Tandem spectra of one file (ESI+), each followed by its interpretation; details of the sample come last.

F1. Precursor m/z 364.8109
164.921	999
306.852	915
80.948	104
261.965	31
Reads as inorganic or metal-containing ion. Retention time: 0.8 min.

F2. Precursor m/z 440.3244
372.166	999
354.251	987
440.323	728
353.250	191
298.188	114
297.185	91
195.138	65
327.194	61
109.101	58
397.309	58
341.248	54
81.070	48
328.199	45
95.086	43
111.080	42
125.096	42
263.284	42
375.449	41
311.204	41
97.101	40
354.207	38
Best ion formula, uncertain: C29H43O3+. What was isolated is the M+1 isotope of that ion. Retention time: 11.9 min.

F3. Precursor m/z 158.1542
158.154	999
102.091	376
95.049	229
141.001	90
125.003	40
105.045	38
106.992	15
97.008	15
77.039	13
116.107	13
Ion C9H20NO+, likely [M+H]+ of C9H19NO; structure open. Retention time: 8.5 min.

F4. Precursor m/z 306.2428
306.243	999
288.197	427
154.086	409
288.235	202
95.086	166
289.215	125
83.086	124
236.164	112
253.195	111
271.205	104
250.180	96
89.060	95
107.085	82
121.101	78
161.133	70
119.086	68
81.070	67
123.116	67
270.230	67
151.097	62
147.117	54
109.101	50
The ion is C19H32NO2+. Retention time: 10.5 min.
Peak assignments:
- 81.070: C6H9+
- 83.086: C6H11+
- 95.086: C7H11+
- 107.085: C8H11+
- 109.101: C8H13+
- 119.086: C9H11+
- 121.101: C9H13+
- 123.116: C9H15+
- 147.117: C11H15+
- 154.086: C8H12NO2+
- 161.133: C12H17+
- 236.164: C14H22NO2+
- 250.180: C15H24NO2+
- 253.195: C19H25+
- 271.205: C19H27O+
- 306.243: precursor

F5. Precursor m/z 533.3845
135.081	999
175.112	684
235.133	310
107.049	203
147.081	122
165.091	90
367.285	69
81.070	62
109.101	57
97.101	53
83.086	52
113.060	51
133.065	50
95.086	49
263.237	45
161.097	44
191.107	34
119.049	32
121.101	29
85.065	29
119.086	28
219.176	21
Best ion formula, uncertain: C32H53O6+. Retention time: 11.6 min.
Peak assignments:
- 81.070: C6H9+
- 83.086: C6H11+
- 95.086: C7H11+
- 97.101: C7H13+
- 107.049: C7H7O+
- 109.101: C8H13+
- 113.060: C6H9O2+
- 133.065: C9H9O+
- 135.081: C9H11O+
- 147.081: C10H11O+
- 161.097: C11H13O+
- 165.091: C10H13O2+
- 175.112: C12H15O+
- 235.133: C14H19O3+
- 263.237: C18H31O+
- 367.285: C22H39O4+

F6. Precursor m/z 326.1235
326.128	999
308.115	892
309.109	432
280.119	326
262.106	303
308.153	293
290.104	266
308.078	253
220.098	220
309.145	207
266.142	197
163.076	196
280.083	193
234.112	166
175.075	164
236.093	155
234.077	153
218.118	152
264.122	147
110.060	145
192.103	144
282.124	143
The ion is C15H20NO7+. Retention time: 2.2 min.

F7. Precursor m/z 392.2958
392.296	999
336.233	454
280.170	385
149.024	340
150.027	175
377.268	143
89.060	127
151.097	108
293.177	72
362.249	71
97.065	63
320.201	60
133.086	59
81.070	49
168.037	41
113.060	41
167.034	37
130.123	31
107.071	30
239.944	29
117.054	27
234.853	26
Neutral losses: C4H8 to 336.233. By mass alone: 151.097 C6H15O4+, 133.086 C6H13O3+, 130.123 C7H16NO+, 113.060 C6H9O2+, 107.071 C4H11O3+, 97.065 C6H9O+, 89.060 C4H9O2+, 81.070 C6H9+. Possible markers: 89.060 (polyethylene glycol unit). Retention time: 11.6 min.

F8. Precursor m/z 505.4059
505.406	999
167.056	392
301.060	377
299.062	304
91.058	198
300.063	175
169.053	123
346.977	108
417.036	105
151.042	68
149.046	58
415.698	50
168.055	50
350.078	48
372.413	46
Reads as siloxane background ion. Retention time: 12.1 min.

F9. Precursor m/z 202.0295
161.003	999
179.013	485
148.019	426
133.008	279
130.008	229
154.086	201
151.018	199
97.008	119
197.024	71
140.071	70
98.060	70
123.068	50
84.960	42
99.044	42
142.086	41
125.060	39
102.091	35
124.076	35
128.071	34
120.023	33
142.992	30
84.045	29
By mass alone: 98.060 C5H8NO+. Retention time: 0.9 min.

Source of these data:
Source given for the study: environmental samples
Acquired on: Q Exactive
Preparation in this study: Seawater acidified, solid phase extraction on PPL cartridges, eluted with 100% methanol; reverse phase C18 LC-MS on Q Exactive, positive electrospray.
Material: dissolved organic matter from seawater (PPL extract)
Extract: solid phase extraction (PPL), methanol
Method: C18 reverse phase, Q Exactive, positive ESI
Project: Lab ETNP 2017 and 2018
